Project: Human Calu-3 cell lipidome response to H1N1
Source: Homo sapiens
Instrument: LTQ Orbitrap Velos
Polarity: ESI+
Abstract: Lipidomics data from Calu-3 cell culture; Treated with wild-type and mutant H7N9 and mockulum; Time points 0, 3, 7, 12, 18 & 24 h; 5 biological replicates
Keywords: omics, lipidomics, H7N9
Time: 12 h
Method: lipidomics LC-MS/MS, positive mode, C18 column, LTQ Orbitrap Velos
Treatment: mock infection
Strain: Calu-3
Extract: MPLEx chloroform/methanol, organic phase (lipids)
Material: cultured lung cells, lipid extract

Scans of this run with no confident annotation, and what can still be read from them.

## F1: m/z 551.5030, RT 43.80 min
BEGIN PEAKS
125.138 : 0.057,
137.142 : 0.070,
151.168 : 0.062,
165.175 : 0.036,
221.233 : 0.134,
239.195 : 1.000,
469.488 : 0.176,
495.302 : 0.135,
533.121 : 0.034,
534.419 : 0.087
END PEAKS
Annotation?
Ion formula C35H67O4+; adduct and structure open. A better scan would help confirm this.

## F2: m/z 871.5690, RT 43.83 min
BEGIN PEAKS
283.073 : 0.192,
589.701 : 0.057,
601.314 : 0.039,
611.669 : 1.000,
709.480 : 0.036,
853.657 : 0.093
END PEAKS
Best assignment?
Ion formula probably C47H84O12P+. A better scan would help confirm this. Much of the strong signal is not assigned to this ion.

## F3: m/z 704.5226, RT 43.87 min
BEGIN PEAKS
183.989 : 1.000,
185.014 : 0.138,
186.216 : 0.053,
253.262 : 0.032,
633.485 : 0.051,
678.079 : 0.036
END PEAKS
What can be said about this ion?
Ion formula probably C38H75NO8P+. A better scan would help confirm this.

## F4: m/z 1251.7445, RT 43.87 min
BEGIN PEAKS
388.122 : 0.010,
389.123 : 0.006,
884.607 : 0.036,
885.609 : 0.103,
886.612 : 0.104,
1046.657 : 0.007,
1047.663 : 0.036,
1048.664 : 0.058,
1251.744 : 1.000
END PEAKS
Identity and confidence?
Precursor loses C8H13NO5 to 1048.664. Ion formula probably C60H110N2NaO23+. The selected precursor is its M+2 isotope peak. (p = 0.71)

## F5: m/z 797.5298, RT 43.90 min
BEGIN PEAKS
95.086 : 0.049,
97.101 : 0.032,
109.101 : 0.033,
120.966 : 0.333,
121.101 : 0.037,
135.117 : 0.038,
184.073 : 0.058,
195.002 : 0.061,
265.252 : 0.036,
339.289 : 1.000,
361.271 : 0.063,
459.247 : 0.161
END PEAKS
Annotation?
Ion formula probably C42H79NaO10P+.

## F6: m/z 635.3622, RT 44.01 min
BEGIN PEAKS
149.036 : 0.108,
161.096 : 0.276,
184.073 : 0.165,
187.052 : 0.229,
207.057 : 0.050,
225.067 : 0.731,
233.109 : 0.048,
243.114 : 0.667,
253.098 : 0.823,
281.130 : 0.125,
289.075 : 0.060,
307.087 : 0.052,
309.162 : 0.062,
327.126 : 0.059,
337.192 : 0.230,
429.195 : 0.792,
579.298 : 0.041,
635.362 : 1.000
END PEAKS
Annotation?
Formula candidates: C35H57O6P2+ (score 0.28, explains 100%). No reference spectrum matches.

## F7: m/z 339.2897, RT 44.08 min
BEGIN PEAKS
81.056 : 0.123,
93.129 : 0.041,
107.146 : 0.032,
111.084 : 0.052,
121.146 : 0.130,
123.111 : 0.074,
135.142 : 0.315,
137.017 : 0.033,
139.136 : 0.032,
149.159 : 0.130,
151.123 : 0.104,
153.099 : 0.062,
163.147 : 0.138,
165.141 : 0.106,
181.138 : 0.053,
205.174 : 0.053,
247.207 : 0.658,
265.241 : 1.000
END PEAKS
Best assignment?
Ion formula C21H39O3+; adduct and structure open. A better scan would help confirm this.

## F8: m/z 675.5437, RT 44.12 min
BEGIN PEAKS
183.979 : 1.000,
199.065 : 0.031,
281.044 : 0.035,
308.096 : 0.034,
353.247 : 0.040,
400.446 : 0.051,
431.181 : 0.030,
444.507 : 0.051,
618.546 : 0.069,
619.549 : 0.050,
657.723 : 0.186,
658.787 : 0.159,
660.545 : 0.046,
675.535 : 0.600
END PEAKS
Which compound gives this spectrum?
Formula candidates: C37H76N2O6P+ (score 0.15, explains 43%). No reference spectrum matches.

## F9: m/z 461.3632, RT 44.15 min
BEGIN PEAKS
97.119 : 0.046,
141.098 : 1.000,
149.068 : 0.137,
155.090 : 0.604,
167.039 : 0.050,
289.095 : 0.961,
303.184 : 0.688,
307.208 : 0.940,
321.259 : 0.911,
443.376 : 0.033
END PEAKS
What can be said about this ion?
Ion formula probably C29H49O4+. Another ion of the same compound would help confirm this. Much of the strong signal is not assigned to this ion.

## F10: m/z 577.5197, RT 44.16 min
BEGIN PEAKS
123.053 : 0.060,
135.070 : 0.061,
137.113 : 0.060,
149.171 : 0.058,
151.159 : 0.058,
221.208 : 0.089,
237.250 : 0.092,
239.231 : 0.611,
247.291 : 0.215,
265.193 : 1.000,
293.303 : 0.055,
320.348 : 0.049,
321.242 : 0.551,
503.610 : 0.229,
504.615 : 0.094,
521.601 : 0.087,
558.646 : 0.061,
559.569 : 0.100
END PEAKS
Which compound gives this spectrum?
Ion formula C37H69O4+; adduct and structure open. A better scan would help confirm this.

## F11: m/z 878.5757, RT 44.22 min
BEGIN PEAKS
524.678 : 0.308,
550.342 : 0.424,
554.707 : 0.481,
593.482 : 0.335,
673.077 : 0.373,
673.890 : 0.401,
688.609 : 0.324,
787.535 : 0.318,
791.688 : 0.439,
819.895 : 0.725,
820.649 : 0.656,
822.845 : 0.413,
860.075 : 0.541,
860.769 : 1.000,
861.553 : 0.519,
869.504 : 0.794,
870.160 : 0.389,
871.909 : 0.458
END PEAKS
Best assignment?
Ion formula probably C45H85NO13P+. A better scan would help confirm this. Much of the strong signal is not assigned to this ion.

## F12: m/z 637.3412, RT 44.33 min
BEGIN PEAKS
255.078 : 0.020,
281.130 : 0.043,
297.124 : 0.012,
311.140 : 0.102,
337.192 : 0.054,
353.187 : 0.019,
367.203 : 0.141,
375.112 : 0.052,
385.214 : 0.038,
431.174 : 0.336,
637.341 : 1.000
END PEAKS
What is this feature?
Formula candidates: C34H55O7P2+ (score 0.40, explains 100%). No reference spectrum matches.

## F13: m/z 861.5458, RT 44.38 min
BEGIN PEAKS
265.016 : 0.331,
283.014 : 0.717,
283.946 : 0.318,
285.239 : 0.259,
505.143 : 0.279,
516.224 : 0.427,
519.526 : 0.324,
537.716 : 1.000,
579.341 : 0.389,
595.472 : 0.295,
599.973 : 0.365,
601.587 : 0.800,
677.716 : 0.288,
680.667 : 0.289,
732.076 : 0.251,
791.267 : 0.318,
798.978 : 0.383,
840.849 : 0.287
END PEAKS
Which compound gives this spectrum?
Ion formula probably C43H83NaO13P+.

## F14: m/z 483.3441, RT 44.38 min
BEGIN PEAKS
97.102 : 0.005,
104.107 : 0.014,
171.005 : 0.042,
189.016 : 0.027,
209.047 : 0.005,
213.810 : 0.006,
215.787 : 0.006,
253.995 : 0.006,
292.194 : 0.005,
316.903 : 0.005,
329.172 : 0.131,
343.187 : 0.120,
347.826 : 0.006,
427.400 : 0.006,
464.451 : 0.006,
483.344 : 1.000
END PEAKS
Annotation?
Tentatively 2-O-(8-methylnonyl) 1-O-undecyl benzene-1,2-dicarboxylate, CCCCCCCCCCCOC(=O)c1ccccc1C(=O)OCCCCCCCC(C)C or a related isomer (C29H48O4, [M+Na]+). Likely class: Benzene and substituted derivatives. (p = 0.52).
Candidates for C29H48O4 [M+Na]+, with the chance of each: 1-O-decyl 2-O-undecyl benzene-1,2-dicarboxylate, CCCCCCCCCCCOC(=O)c1ccccc1C(=O)OCCCCCCCCCC (0.27); 1-O-decyl 2-O-(9-methyldecyl) benzene-1,2-dicarboxylate, CCCCCCCCCCOC(=O)c1ccccc1C(=O)OCCCCCCCCC(C)C (0.10); CC(C)CCCCCCCCOC(=O)c1ccccc1C(=O)OCCCCCCCC(C)C (0.07); 2-O-(8-methylnonyl) 1-O-undecyl benzene-1,2-dicarboxylate, CCCCCCCCCCCOC(=O)c1ccccc1C(=O)OCCCCCCCC(C)C (0.05); something else (0.51)

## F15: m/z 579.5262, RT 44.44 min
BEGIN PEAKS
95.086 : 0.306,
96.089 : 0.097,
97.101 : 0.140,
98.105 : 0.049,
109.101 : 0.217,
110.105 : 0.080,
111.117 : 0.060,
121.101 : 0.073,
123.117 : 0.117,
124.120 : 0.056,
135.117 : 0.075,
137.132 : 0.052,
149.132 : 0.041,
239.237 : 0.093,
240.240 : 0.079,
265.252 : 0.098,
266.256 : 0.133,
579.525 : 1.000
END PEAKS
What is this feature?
By mass alone: 137.132 C10H17+, 135.117 C10H15+, 123.117 C9H15+, 121.101 C9H13+, 111.117 C8H15+, 109.101 C8H13+, 97.101 C7H13+, 95.086 C7H11+. No confident formula. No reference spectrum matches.

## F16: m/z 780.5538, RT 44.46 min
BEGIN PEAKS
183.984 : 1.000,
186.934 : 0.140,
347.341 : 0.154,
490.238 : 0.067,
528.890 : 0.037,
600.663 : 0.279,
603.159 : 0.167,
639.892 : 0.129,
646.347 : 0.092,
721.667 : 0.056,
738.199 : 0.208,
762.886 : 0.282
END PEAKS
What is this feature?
Ion formula probably C44H79NO8P+. A better scan would help confirm this. Much of the strong signal is not assigned to this ion.

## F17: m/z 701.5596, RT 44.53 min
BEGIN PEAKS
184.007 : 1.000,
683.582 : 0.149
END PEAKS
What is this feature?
Likely formula C39H77N2O6P ([M+H]+, ion C39H78N2O6P+). Likely class: Sphingolipids. A better scan would help confirm this. (p = 0.80)

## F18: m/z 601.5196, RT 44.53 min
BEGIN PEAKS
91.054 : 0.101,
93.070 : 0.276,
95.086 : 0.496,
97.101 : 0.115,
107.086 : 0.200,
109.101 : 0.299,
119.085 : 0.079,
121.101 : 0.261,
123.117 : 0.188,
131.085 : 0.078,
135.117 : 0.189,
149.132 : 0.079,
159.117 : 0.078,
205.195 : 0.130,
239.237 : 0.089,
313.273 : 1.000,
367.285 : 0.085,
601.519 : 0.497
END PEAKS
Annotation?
Ion formula probably C39H69O4+.

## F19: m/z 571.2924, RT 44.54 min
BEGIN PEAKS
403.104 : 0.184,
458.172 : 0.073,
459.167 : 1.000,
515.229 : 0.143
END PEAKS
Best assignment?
Precursor loses C4H8 to 515.229. [M+Na]+ of C27H50O7P2; best candidate, uncertain: Belfosdil, CCCCOP(=O)(CC(CCOc1ccccc1)CP(=O)(OCCCC)OCCCC)OCCCC. Likely class: Organic phosphonic acids and derivatives. (p = 0.57).
Candidates for C27H50O7P2 [M+Na]+, with the chance of each: Belfosdil, CCCCOP(=O)(CC(CCOc1ccccc1)CP(=O)(OCCCC)OCCCC)OCCCC (0.57); something else (0.43)

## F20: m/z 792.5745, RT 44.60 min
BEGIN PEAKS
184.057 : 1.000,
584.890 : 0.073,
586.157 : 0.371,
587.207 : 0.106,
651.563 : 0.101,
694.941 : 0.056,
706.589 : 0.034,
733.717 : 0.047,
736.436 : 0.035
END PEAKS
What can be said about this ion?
Ion formula probably C42H83NO10P+. Likely class: Glycerophospholipids. (p = 0.82)

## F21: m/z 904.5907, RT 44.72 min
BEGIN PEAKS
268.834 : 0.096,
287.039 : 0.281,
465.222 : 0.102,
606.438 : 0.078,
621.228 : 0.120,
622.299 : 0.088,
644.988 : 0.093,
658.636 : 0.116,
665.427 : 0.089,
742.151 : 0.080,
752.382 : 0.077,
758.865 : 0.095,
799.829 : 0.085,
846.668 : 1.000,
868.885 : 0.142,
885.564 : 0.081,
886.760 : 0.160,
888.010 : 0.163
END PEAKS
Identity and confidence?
Ion formula probably C47H87NO13P+. Much of the strong signal is not assigned to this ion.

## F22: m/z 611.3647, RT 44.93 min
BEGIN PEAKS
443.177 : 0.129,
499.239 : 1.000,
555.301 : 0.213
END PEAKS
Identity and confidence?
Precursor loses C4H8 to 555.301. Ion formula probably C40H52O3P+. Likely class: Benzene and substituted derivatives. (p = 0.66).
Candidates for C40H51O3P [M+H]+, with the chance of each: CC(C)(C)c1ccc(OP(Oc2ccc(-c3ccccc3)cc2)Oc2ccc(C(C)(C)C)cc2C(C)(C)C)c(C(C)(C)C)c1 (in silico) (0.10); something else (0.90)

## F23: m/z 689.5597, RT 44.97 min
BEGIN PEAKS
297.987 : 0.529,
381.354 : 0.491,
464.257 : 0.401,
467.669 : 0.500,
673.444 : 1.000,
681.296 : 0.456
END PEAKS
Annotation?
Ion formula C38H78N2O6P+; adduct and structure open. A better scan would help confirm this.

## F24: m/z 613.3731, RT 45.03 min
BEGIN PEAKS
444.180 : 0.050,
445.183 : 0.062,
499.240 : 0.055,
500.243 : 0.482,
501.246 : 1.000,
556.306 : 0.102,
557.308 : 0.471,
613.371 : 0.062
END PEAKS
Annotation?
Precursor loses C4H8 to 557.308. Formula candidates: C36H53O8+ (score 0.61, explains 75%). The first would be C36H52O8 as [M+H]+. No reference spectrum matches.

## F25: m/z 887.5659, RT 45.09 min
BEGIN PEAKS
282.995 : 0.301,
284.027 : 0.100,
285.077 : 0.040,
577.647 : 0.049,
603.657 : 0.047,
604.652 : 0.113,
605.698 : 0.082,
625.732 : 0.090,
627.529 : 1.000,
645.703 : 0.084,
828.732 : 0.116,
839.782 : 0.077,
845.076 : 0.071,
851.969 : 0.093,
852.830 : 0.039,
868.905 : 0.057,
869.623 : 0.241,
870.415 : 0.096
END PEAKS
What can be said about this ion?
Probably PI 38:4, C47H83O13P, as [M+H]+. (p = 0.74)
